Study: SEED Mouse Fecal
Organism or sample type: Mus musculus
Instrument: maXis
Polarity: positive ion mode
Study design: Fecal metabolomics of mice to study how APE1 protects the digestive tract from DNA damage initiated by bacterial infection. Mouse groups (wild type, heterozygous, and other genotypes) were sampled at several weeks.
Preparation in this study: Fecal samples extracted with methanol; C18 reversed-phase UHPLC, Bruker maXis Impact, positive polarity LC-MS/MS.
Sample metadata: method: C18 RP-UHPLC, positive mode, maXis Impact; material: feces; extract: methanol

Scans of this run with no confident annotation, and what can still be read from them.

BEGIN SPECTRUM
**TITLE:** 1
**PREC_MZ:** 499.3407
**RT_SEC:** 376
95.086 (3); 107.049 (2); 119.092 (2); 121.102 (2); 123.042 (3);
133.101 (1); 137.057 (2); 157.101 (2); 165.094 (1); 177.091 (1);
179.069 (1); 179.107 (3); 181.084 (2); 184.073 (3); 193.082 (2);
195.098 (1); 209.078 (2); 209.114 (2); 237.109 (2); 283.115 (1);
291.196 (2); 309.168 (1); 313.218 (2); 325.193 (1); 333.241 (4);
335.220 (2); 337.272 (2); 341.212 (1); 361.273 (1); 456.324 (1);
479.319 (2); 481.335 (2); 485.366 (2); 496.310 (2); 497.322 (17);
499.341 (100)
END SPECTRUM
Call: Tentative composition C24H52O8P+. The call may need more than this one scan.

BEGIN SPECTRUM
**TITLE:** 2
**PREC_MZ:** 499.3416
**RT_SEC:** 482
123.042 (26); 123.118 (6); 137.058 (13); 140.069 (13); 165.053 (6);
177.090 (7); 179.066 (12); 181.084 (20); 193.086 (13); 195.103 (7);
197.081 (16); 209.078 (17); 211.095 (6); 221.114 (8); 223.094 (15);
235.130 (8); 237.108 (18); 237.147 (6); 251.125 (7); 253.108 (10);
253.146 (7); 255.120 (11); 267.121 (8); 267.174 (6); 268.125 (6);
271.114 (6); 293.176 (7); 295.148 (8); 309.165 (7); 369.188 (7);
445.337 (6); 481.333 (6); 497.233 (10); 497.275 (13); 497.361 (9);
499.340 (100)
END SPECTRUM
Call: Losses from the precursor: H2O to 481.333. By mass alone: 123.118 C9H15+. Formula: undetermined. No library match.

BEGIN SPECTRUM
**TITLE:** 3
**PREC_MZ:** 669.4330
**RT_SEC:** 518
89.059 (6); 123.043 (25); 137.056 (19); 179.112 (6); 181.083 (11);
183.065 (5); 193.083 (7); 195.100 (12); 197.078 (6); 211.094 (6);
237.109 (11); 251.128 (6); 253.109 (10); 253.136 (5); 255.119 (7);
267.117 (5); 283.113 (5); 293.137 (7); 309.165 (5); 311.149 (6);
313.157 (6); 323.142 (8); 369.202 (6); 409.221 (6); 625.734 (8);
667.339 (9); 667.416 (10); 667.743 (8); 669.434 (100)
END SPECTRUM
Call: By mass alone: 89.059 C4H9O2+. Often a marker: 89.059 (polyethylene glycol unit); isomers are possible. Candidate ion formulas, none certain: C38H62NaO8+ (86% of fragment height). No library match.

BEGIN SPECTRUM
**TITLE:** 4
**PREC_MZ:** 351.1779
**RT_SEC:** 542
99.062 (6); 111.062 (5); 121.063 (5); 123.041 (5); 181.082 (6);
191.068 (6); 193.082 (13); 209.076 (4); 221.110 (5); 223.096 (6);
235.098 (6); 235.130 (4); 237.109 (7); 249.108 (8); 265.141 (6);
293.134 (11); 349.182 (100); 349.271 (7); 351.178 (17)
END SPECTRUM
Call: Tentative composition C17H28NaO6+. The call may need more than this one scan. Some main peaks are unassigned, so the spectrum may be mixed.
